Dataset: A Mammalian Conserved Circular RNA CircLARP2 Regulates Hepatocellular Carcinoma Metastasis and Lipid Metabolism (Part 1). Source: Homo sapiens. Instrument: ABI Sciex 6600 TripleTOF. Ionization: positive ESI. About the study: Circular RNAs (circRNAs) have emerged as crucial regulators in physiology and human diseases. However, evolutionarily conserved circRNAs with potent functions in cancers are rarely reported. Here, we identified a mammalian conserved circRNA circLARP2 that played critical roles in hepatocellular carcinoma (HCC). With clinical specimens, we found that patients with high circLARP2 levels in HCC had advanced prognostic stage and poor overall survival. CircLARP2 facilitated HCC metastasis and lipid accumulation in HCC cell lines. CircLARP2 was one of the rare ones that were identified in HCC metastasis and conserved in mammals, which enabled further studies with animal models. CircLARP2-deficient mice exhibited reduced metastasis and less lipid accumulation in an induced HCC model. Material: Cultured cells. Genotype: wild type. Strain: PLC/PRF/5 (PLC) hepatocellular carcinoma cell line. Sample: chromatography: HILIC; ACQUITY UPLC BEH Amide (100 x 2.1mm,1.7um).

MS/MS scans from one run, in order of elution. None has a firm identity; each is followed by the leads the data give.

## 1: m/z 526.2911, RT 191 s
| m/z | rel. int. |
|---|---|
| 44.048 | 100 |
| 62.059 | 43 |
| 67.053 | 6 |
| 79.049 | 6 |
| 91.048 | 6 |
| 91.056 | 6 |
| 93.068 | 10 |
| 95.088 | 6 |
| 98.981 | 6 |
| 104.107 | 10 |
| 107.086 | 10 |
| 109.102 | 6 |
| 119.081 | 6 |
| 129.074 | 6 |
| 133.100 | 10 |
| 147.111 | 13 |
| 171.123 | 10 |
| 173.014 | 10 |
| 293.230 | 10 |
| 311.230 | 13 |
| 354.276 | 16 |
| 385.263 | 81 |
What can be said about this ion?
Ion formula probably C27H45NO7P+. Estimated probability 0.55.
Possible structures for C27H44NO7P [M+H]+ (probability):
GP-NAE 22:6, CCC=CCC=CCC=CCC=CCC=CCC=CCCC(=O)NCCOP(=O)(O)OCC(O)CO: 14%
C=C(C)C1(OC(=O)CC)C(O)CC2C3CC=C4CC(OP(=O)(O)OCCN)CCC4(C)C3CCC21C: 3%
not listed: 83%
Peak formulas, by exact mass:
44.048 C2H6N+
62.059 C2H8NO+
67.053 C5H7+
104.107 C5H14NO+
107.086 C8H11+
109.102 C8H13+
133.100 C10H13+

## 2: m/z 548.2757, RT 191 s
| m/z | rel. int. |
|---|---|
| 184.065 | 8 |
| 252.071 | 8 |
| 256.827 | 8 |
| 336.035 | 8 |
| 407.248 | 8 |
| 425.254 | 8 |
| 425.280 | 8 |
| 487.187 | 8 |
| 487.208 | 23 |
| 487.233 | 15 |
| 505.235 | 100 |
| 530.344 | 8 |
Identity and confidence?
A weak lead: LPE 22:6, C27H44NO7P, [M+Na]+. This ion alone may not settle the call. Estimated probability 0.67.
Peak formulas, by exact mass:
505.235 C25H39NaO7P+ (loss of C2H5N)

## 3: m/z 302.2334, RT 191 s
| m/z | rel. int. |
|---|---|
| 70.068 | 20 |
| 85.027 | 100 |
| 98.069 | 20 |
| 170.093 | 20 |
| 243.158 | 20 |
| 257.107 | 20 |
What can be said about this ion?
Ion formula probably C16H32NO4+. This scan alone may not settle the call. Estimated probability 0.87.
Peak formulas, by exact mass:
85.027 C4H5O2+
243.158 C13H23O4+ (loss of C3H9N)

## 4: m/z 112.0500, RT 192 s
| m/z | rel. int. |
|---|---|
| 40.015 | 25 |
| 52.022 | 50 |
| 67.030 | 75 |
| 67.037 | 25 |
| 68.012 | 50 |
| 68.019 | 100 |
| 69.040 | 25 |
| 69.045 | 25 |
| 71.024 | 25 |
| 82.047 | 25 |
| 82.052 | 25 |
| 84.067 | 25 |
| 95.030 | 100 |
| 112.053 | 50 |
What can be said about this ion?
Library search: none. No confident formula. Neutral losses: HNCO to 69.045. Low-mass fragments fit 71.024 C2H3N2O+, 69.045 C3H5N2+, 68.012 C3H2NO+, 67.030 C3H3N2+.

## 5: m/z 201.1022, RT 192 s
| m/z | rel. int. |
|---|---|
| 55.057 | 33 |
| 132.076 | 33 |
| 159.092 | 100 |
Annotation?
Ion formula probably C12H13N2O+. This scan alone may not settle the call. Estimated probability 0.86.
Peak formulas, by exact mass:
159.092 C10H11N2+ (loss of C2H2O)

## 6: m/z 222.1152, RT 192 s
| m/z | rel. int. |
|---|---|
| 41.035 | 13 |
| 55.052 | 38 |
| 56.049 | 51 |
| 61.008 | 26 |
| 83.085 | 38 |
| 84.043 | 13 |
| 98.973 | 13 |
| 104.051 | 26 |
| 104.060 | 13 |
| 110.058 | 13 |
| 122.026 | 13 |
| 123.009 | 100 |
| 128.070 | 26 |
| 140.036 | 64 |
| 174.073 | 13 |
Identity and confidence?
[M+H]+ of C9H19NO3S; best candidate, uncertain: CAPS, O=S(=O)(O)CCCNC1CCCCC1. Estimated probability 0.54.
Possible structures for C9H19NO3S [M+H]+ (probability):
CAPS, O=S(=O)(O)CCCNC1CCCCC1: 54%
not listed: 46%
Peak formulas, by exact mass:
56.049 C3H6N+
83.085 C6H11+
84.043 C4H6NO+
122.026 C3H8NO2S+
123.009 C3H7O3S+ (loss of C6H13N)
128.070 C6H10NO2+ (loss of C3H10OS)
140.036 C3H10NO3S+ (loss of C6H10)

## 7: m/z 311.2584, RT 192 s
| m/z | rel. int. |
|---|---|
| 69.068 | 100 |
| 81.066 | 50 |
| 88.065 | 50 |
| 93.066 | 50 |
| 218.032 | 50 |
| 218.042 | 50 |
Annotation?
Ion formula probably C19H35O3+. May be an in-source fragment. Much of the strong signal is not assigned to this ion.

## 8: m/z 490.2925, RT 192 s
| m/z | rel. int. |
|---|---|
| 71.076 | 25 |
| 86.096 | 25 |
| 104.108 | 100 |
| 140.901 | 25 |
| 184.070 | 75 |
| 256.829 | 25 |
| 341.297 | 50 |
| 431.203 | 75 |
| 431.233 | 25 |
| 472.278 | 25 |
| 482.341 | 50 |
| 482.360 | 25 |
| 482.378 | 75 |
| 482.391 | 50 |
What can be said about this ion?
Ion formula probably C22H46NNaO7P+. This ion alone may not settle the call.

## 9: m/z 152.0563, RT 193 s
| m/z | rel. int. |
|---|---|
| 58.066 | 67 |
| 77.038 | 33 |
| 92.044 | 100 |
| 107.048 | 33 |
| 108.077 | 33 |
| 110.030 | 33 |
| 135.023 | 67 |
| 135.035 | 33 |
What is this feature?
Ion formula C5H6N5O+; adduct and structure open. This scan alone may not settle the call. Much of the strong signal is not assigned to this ion.

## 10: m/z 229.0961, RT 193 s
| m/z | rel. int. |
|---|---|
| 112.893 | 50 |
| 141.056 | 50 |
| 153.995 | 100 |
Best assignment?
Ion formula C13H13N2O2+; adduct and structure open. This scan alone may not settle the call. Much of the strong signal is not assigned to this ion.

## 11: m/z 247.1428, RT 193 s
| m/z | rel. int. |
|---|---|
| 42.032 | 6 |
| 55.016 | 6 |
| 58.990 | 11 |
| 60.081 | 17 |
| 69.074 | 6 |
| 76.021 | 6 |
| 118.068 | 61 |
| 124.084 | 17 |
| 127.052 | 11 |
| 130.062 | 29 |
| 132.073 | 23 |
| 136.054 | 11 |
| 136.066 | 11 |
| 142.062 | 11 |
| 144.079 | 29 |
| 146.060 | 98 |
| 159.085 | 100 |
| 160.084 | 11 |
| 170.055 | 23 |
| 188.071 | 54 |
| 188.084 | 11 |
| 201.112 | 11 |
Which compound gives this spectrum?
Ion formula probably C14H19N2O2+. Much of the strong signal is not assigned to this ion. The spectrum may be mixed.

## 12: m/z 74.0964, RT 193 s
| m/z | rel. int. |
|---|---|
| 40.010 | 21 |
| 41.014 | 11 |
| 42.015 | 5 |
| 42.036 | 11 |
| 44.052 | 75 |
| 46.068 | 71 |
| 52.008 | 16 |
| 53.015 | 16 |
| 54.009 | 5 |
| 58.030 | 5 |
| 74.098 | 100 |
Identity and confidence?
Ion formula probably C4H12N+. Much of the strong signal is not assigned to this ion.

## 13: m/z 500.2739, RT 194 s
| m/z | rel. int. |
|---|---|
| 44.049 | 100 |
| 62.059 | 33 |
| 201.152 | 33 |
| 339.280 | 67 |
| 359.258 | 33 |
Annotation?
A weak lead: LPE 18:2, C23H44NO7P, [M+Na]+. This ion alone may not settle the call. Estimated probability 0.67.
Peak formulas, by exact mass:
44.049 C2H6N+
62.059 C2H8NO+

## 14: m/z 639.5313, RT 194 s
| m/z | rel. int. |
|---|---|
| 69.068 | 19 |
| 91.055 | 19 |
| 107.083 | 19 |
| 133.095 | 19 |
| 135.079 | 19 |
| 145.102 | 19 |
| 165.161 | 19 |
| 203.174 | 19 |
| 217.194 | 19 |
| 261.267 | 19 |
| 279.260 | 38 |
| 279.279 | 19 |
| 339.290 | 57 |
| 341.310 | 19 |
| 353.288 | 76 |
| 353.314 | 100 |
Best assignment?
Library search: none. No confident formula. Low-mass fragments fit 145.102 C11H13+, 133.095 C5H13N2O2+, 91.055 C7H7+. Commonly read as 91.055 (benzyl or tropylium), though other structures fit.

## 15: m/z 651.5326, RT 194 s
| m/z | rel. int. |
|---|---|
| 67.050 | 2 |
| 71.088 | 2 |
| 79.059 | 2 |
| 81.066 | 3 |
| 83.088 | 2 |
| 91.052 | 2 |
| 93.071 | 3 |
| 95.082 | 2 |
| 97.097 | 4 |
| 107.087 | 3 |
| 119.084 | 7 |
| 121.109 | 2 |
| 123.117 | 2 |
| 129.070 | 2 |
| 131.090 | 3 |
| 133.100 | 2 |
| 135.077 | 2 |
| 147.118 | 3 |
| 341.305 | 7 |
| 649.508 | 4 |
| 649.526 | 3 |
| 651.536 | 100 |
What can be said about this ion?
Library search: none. No confident formula. Low-mass fragments fit 129.070 C10H9+, 123.117 C9H15+, 93.071 C7H9+.

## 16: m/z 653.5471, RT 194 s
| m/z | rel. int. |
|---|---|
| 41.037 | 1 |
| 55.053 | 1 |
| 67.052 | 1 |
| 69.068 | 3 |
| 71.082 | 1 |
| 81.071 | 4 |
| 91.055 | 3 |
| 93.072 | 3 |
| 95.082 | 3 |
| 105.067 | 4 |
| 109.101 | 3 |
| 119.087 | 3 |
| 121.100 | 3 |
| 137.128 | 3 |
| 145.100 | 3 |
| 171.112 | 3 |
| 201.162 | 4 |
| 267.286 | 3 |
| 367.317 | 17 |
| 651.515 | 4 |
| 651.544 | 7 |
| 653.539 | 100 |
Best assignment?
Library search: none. No confident formula. Low-mass fragments fit 91.055 C7H7+, 81.071 C6H9+, 55.053 C4H7+, 41.037 C3H5+. Commonly read as 91.055 (benzyl or tropylium), though other structures fit.

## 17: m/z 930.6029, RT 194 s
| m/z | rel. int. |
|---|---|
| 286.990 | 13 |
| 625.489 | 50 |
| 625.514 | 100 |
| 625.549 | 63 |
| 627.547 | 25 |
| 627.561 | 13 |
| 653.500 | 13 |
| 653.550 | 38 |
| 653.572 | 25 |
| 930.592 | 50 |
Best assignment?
A weak lead: PI 40:5, C49H85O13P, [M+NH4]+. Estimated probability 0.59. The spectrum may be mixed.
Peak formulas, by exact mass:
627.547 C38H76O4P+
653.500 C38H69O8+

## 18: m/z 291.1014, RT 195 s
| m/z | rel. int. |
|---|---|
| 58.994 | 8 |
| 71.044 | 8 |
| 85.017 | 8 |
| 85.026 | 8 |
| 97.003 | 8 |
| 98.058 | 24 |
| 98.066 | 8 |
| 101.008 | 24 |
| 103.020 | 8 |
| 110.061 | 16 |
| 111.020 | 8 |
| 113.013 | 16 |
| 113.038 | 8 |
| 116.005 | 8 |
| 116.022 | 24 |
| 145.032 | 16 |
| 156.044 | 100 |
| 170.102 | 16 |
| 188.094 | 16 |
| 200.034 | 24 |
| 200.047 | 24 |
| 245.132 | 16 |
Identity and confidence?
Ion formula probably C19H15O3+. May be an in-source fragment. Much of the strong signal is not assigned to this ion.

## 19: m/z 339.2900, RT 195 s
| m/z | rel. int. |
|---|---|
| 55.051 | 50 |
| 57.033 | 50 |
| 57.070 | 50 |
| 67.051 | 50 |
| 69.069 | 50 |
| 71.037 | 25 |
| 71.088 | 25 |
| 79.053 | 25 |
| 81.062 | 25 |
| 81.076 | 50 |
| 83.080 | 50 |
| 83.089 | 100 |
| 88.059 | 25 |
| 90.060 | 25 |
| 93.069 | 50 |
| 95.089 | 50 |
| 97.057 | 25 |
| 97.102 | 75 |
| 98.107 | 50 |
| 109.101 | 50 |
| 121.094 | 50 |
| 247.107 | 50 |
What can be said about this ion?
Ion formula probably C21H39O3+. Much of the strong signal is not assigned to this ion.

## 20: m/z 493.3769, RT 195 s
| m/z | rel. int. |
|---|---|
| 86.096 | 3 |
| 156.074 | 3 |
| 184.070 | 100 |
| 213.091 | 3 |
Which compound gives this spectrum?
Ion formula probably C25H54N2O5P+. Much of the strong signal is not assigned to this ion.

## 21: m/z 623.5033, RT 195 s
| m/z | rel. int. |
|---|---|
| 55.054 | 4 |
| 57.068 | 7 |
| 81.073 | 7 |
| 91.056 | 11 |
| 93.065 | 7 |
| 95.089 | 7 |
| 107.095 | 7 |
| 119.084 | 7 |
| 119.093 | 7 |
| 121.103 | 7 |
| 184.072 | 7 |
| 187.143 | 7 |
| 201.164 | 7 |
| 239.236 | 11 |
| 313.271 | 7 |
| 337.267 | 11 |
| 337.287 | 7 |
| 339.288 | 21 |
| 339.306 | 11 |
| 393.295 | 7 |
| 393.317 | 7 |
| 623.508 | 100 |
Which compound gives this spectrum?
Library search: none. No confident formula. Low-mass fragments fit 57.068 C4H9+, 55.054 C4H7+.

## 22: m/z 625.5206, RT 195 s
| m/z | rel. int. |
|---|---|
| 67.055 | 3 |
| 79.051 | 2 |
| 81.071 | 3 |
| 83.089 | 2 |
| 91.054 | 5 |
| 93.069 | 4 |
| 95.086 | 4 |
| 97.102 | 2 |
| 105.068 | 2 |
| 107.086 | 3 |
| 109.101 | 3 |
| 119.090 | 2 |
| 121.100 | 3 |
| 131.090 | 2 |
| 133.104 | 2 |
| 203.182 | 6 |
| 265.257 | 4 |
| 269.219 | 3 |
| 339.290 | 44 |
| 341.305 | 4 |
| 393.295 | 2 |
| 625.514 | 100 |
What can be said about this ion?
Ion formula probably C39H70NaO4+. This ion alone may not settle the call. Estimated probability 0.57.
Peak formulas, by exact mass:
67.055 C5H7+
81.071 C6H9+
91.054 C7H7+
93.069 C7H9+
95.086 C7H11+
97.102 C7H13+
107.086 C8H11+
109.101 C8H13+
339.290 C21H39O3+
341.305 C21H41O3+
393.295 C22H42NaO4+
